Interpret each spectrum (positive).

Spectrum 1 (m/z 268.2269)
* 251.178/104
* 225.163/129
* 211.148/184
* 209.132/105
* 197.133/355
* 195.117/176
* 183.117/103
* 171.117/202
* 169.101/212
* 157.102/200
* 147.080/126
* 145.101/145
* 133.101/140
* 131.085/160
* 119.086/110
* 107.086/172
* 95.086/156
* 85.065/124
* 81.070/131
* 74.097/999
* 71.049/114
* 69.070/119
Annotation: Best ion formula, uncertain: C16H30NO2+. (p = 0.88). Retention 5.0 min.
Fragment ions: 69.070: C5H9+; 71.049: C4H7O+; 81.070: C6H9+; 85.065: C5H9O+; 95.086: C7H11+; 107.086: C8H11+; 119.086: C9H11+; 147.080: C10H11O+

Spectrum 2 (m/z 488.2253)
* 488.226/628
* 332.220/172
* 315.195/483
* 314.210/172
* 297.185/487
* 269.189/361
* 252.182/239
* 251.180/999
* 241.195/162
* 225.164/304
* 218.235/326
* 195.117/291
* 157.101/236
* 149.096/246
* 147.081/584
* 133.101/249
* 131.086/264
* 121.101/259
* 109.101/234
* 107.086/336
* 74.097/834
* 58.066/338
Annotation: Low-mass fragments fit 157.101 C12H13+, 149.096 C10H13O+, 109.101 C8H13+, 107.086 C8H11+. Formula: undetermined. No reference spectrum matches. Retention 5.0 min.

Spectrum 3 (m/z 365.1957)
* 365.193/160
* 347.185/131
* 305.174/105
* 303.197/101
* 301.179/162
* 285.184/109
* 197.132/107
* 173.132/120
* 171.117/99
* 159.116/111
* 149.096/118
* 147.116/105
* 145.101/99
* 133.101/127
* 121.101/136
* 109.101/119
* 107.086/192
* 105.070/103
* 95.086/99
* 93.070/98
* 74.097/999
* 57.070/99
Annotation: C20H29O6+; most likely C20H28O6 as [M+H]+. No structure assigned. (p = 0.75). Retention 4.9 min.
Fragment ions: 57.070: C4H9+; 93.070: C7H9+; 95.086: C7H11+; 105.070: C8H9+; 107.086: C8H11+; 109.101: C8H13+; 149.096: C10H13O+; 197.132: C15H17+; 305.174: C18H25O4+ loss of C2H4O2; 347.185: C20H27O5+ loss of H2O; 365.193: C20H29O6+ precursor

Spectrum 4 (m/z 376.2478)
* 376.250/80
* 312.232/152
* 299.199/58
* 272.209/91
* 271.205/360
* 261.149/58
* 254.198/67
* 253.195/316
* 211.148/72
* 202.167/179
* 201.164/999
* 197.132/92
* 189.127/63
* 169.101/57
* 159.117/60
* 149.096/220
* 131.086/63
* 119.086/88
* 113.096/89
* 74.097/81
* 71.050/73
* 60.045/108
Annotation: C22H34NO4+; most likely C22H33NO4 as [M+H]+. No structure assigned. (p = 0.84). Retention 4.9 min.
Fragment ions: 60.045: C2H6NO+; 71.050: C4H7O+; 74.097: C4H12N+; 113.096: C7H13O+; 119.086: C9H11+; 149.096: C10H13O+; 169.101: C13H13+; 189.127: C13H17O+; 197.132: C15H17+; 201.164: C15H21+; 211.148: C16H19+; 253.195: C19H25+; 261.149: C16H21O3+; 271.205: C19H27O+; 312.232: C21H30NO+ loss of CH2O2 + H2O; 376.250: C22H34NO4+ precursor

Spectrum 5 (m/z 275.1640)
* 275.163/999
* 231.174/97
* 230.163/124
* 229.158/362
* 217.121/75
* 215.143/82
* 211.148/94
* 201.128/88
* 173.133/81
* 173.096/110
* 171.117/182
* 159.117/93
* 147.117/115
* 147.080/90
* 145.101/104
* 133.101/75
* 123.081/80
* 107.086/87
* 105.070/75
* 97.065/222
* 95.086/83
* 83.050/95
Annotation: Tentatively CC12CCCC3(OC1=O)C2CC=C1CC(=O)CCC13C or a related isomer (C17H22O3, [M+H]+). (p = 0.50). Retention 5.0 min.
Fragment ions: 83.050: C5H7O+; 95.086: C7H11+; 97.065: C6H9O+; 105.070: C8H9+; 107.086: C8H11+; 123.081: C8H11O+; 147.080: C10H11O+; 173.096: C12H13O+; 201.128: C14H17O+ loss of C3H6O2; 211.148: C16H19+ loss of CH2O2 + H2O; 215.143: C15H19O+ loss of C2H4O2; 229.158: C16H21O+ loss of CH2O2; 231.174: C16H23O+ loss of CO2; 275.163: C17H23O3+ precursor
Possible structures for C17H22O3 [M+H]+ (probability): CC12CCCC3(OC1=O)C2CC=C1CC(=O)CCC13C 10%; CC1(C(=O)O)CCCC2(C)C3=CC(=O)CCC3=CCC12 7%; CC12CCC(=O)C=C1CCC1C2=CCCC1(C)C(=O)O 6%; CC1C(=O)CCC2(C)C1=CCC1(C(=O)O)CCCC=C21 5%; something else 72%

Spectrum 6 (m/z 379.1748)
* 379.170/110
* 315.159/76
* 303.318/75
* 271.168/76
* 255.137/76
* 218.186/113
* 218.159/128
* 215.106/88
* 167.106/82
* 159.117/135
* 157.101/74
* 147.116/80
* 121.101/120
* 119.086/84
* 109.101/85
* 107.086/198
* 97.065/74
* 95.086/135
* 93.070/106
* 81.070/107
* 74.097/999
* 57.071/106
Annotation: C20H27O7+; most likely C20H26O7 as [M+H]+. No structure assigned. Retention 4.9 min.

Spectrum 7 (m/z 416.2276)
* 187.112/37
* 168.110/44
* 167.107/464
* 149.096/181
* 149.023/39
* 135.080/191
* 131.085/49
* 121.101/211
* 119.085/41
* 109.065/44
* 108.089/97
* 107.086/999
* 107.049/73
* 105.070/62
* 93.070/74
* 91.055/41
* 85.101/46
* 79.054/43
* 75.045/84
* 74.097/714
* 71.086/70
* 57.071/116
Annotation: Best ion formula, uncertain: C20H34NO8+. This ion alone may not settle the call. (p = 0.70). Retention 4.9 min.
Fragment ions: 57.071: C4H9+; 71.086: C5H11+; 74.097: C4H12N+; 75.045: C3H7O2+; 79.054: C6H7+; 85.101: C6H13+; 91.055: C7H7+; 93.070: C7H9+; 105.070: C8H9+; 107.049: C7H7O+; 107.086: C8H11+; 109.065: C7H9O+; 119.085: C9H11+; 135.080: C9H11O+; 149.096: C10H13O+; 167.107: C10H15O2+

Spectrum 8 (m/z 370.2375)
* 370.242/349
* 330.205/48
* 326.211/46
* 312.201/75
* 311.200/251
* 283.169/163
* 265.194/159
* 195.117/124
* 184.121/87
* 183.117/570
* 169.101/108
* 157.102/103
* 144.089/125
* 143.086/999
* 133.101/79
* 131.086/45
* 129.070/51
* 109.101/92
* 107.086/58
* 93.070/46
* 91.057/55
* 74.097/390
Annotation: C23H32NO3+; most likely C23H31NO3 as [M+H]+. No structure assigned. (p = 0.84). Retention 5.0 min.
Fragment ions: 74.097: C4H12N+; 93.070: C7H9+; 107.086: C8H11+; 109.101: C8H13+; 129.070: C10H9+; 143.086: C11H11+; 157.102: C12H13+; 169.101: C13H13+; 183.117: C14H15+; 195.117: C15H15+; 283.169: C19H23O2+ loss of C4H9NO; 311.200: C21H27O2+ loss of C2H5NO; 326.211: C21H28NO2+ loss of C2H4O; 370.242: C23H32NO3+ precursor

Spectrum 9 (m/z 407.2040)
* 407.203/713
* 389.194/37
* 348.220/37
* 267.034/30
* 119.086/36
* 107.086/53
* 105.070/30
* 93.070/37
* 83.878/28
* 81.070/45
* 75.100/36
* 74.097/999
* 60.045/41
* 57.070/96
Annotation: C20H32NaO7+; most likely C20H32O7 as [M+Na]+. No structure assigned. Some main peaks are unassigned, so the spectrum may be mixed. Retention 5.1 min.

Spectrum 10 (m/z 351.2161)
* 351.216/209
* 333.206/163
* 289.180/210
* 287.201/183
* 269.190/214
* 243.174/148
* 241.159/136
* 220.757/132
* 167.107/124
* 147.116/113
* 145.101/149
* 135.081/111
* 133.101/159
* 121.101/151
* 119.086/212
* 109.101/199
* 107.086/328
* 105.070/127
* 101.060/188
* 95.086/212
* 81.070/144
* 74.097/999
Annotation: C20H31O5+; most likely C20H30O5 as [M+H]+. No structure assigned. (p = 0.80). Retention 4.8 min.
Fragment ions: 81.070: C6H9+; 95.086: C7H11+; 101.060: C5H9O2+; 105.070: C8H9+; 107.086: C8H11+; 109.101: C8H13+; 119.086: C9H11+; 135.081: C9H11O+; 167.107: C10H15O2+; 241.159: C17H21O+; 243.174: C17H23O+; 269.190: C19H25O+ loss of CH6O4; 287.201: C19H27O2+ loss of CH2O2 + H2O; 289.180: C18H25O3+ loss of C2H6O2; 333.206: C20H29O4+ loss of H2O; 351.216: C20H31O5+ precursor

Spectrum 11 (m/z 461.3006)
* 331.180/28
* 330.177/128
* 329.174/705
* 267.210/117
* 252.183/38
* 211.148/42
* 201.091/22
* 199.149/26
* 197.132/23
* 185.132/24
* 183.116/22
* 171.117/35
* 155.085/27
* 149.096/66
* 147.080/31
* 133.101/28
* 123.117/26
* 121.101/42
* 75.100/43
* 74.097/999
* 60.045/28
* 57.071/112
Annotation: Best ion formula, uncertain: C26H41N2O5+. This ion alone may not settle the call. (p = 0.75). Retention 4.8 min.
Fragment ions: 57.071: C4H9+; 74.097: C4H12N+; 149.096: C10H13O+; 211.148: C16H19+; 267.210: C20H27+; 329.174: C20H25O4+

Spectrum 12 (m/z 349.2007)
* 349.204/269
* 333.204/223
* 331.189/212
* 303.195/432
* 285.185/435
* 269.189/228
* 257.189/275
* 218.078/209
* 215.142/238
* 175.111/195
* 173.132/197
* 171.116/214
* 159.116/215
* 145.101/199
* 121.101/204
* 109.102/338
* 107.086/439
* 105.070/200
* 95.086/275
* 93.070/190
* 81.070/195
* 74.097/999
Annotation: C20H29O5+; most likely C20H28O5 as [M+H]+. No structure assigned. (p = 0.84). Retention 4.9 min.
Fragment ions: 81.070: C6H9+; 93.070: C7H9+; 95.086: C7H11+; 105.070: C8H9+; 107.086: C8H11+; 109.102: C8H13+; 175.111: C12H15O+; 215.142: C15H19O+; 257.189: C18H25O+ loss of C2H4O4; 285.185: C19H25O2+ loss of CH2O2 + H2O; 349.204: C20H29O5+ precursor
Possible structures for C20H28O5 [M+H]+ (probability): Gibberellin A14, C=C1CC23CC1CCC2C1(C)CCC(O)C(C)(C(=O)O)C1C3C(=O)O 27%; Gibberellin A53, C=C1CC23CC1(O)CCC2C1(C)CCCC(C)(C(=O)O)C1C3C(=O)O 10%; something else 63%

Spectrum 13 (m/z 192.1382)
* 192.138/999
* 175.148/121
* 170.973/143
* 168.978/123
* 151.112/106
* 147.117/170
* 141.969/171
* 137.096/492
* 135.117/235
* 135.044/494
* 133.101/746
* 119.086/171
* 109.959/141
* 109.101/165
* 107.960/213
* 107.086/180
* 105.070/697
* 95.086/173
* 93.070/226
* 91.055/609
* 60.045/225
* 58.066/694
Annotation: C12H18NO+; most likely C12H17NO as [M+H]+. No structure assigned. (p = 0.84). Retention 5.1 min.
Fragment ions: 58.066: C3H8N+; 60.045: C2H6NO+; 91.055: C7H7+; 93.070: C7H9+ loss of C5H9NO; 95.086: C7H11+ loss of C5H7NO; 105.070: C8H9+ loss of C4H9NO; 107.086: C8H11+ loss of C4H7NO; 109.101: C8H13+ loss of C4H5NO; 119.086: C9H11+ loss of C3H7NO; 137.096: C9H13O+ loss of C3H5N; 151.112: C10H15O+ loss of C2H3N; 192.138: C12H18NO+ precursor

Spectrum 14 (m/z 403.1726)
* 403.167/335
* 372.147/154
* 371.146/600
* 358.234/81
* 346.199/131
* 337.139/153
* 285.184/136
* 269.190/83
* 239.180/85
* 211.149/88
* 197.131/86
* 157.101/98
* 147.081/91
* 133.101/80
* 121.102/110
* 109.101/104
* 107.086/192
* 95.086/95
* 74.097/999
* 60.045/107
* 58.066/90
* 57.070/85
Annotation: Best ion formula, uncertain: C20H28NaO7+. Retention 5.1 min.

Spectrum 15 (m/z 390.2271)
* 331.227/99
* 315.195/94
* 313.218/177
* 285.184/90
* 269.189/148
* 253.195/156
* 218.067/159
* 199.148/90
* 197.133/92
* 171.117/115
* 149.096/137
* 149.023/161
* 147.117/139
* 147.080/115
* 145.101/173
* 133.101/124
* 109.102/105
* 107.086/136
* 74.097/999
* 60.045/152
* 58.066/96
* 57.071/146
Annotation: Best ion formula, uncertain: C22H32NO5+. (p = 0.84). Retention 5.0 min.
Fragment ions: 57.071: C4H9+; 58.066: C3H8N+; 60.045: C2H6NO+; 74.097: C4H12N+; 107.086: C8H11+; 109.102: C8H13+; 147.080: C10H11O+; 149.023: C8H5O3+; 149.096: C10H13O+; 197.133: C15H17+; 199.148: C15H19+; 253.195: C19H25+; 285.184: C19H25O2+; 315.195: C20H27O3+ loss of C2H5NO2; 331.227: C21H31O3+ loss of CHNO2

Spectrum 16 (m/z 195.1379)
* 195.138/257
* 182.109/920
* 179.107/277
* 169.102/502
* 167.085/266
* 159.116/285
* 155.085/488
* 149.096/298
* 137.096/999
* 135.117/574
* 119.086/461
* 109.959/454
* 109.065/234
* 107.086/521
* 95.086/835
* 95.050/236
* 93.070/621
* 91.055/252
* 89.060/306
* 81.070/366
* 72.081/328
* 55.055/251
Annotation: Neutral losses: C2H6O to 149.096. Low-mass fragments fit 149.096 C10H13O+, 137.096 C9H13O+, 119.086 C9H11+, 107.086 C8H11+, 95.086 C7H11+, 95.050 C6H7O+, 93.070 C7H9+, 91.055 C7H7+, 89.060 C4H9O2+, 81.070 C6H9+. Formula: undetermined. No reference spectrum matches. Retention 5.1 min.

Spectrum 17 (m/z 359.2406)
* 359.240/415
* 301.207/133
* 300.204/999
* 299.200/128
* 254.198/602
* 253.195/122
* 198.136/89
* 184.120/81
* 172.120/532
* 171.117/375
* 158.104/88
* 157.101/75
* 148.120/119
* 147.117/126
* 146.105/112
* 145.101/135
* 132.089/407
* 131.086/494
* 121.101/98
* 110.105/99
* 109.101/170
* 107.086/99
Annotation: Best ion formula, uncertain: C22H32NO3+. What was isolated is the M+1 isotope of that ion. Retention 5.1 min.

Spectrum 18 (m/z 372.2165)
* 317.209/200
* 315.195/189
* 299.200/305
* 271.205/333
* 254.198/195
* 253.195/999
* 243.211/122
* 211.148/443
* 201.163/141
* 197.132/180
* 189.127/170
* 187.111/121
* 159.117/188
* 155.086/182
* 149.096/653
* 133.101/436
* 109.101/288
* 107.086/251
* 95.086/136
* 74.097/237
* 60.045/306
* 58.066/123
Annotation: Best ion formula, uncertain: C22H30NO4+. (p = 0.65). Retention 4.8 min.
Fragment ions: 58.066: C3H8N+; 60.045: C2H6NO+; 74.097: C4H12N+; 95.086: C7H11+; 107.086: C8H11+; 109.101: C8H13+; 149.096: C10H13O+; 155.086: C12H11+; 187.111: C13H15O+; 189.127: C13H17O+; 197.132: C15H17+; 201.163: C15H21+; 211.148: C16H19+; 243.211: C18H27+; 253.195: C19H25+; 271.205: C19H27O+; 299.200: C20H27O2+ loss of C2H3NO2; 315.195: C20H27O3+ loss of C2H3NO

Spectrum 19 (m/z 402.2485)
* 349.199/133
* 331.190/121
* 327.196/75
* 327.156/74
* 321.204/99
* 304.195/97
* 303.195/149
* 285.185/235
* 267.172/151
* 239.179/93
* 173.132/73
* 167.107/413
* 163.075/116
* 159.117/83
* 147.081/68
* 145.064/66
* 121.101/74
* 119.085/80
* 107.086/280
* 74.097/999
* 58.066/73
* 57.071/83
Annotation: Best ion formula, uncertain: C20H36NO7+. (p = 0.82). Retention 5.0 min.
Fragment ions: 57.071: C4H9+; 107.086: C8H11+; 119.085: C9H11+; 145.064: C10H9O+; 147.081: C10H11O+; 163.075: C10H11O2+; 167.107: C10H15O2+; 239.179: C18H23+; 285.185: C19H25O2+; 303.195: C19H27O3+ loss of CH9NO4; 331.190: C20H27O4+ loss of H9NO3

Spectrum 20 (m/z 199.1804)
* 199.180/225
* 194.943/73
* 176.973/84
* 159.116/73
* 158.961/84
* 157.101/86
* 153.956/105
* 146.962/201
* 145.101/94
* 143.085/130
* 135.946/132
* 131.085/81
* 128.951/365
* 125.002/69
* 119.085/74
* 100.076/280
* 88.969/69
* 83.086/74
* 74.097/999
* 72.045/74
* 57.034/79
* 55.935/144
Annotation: C11H23N2O+; most likely C11H22N2O as [M+H]+. No structure assigned. This scan alone may not settle the call. (p = 0.91). Retention 4.9 min.
Fragment ions: 57.034: C3H5O+; 72.045: C3H6NO+; 74.097: C4H12N+; 83.086: C6H11+; 100.076: C5H10NO+ loss of C6H13N; 199.180: C11H23N2O+ precursor
Possible structures for C11H22N2O [M+H]+ (probability): 3-cyclohexyl-1,1-diethylurea, CCN(CC)C(=O)NC1CCCCC1 28%; something else 72%

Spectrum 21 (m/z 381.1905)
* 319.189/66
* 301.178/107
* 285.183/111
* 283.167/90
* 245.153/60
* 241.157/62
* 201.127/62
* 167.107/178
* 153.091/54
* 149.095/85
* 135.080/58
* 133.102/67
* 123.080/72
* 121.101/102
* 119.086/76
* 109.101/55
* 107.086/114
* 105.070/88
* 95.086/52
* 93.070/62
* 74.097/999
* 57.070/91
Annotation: C20H29O7+; most likely C20H28O7 as [M+H]+. No structure assigned. Some main peaks are unassigned, so the spectrum may be mixed. Retention 5.1 min.

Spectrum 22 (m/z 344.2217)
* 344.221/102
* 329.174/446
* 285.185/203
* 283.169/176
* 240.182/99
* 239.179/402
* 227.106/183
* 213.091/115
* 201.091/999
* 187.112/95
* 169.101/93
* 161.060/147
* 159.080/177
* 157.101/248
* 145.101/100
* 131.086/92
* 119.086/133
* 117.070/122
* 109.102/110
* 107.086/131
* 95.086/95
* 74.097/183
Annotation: C21H30NO3+; most likely C21H29NO3 as [M+H]+. No structure assigned. (p = 0.76). Retention 4.8 min.
Fragment ions: 74.097: C4H12N+; 95.086: C7H11+; 107.086: C8H11+; 109.102: C8H13+; 117.070: C9H9+; 119.086: C9H11+; 157.101: C12H13+; 159.080: C11H11O+; 161.060: C10H9O2+; 169.101: C13H13+; 187.112: C13H15O+; 201.091: C13H13O2+; 213.091: C14H13O2+; 227.106: C15H15O2+; 239.179: C18H23+; 283.169: C19H23O2+ loss of C2H7NO; 285.185: C19H25O2+ loss of C2H5NO; 344.221: C21H30NO3+ precursor

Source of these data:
Source given for the study: environmental samples
Mass spectrometer: Q Exactive HF
Preparation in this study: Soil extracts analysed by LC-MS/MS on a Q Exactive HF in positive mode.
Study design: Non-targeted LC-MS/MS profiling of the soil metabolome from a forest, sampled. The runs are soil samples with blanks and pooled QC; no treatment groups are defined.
Method: positive mode LC-MS/MS, Q Exactive HF
Setting: forest
Material: forest soil
Dataset: Tuebingen Forest Soil Meta-Metabolome
